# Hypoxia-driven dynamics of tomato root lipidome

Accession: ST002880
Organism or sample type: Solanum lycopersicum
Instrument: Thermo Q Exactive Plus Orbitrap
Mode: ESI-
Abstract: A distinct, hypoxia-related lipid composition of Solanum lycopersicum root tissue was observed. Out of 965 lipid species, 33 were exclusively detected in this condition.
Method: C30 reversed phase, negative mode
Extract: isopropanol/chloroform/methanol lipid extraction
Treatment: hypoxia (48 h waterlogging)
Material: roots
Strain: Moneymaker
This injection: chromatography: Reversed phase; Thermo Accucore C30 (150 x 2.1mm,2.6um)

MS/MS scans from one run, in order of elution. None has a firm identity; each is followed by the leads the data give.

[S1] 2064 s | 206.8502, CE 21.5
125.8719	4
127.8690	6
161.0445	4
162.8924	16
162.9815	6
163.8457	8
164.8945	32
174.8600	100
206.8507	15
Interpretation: Reads as inorganic or metal-containing ion. The spectrum may be mixed.

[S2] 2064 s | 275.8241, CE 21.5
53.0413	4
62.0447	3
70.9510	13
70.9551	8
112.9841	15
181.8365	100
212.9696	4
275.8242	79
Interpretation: Reads as inorganic or metal-containing ion.

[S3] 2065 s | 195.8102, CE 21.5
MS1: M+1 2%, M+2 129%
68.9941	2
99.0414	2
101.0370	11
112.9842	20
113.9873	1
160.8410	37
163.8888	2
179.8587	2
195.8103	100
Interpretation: Reads as inorganic or metal-containing ion.
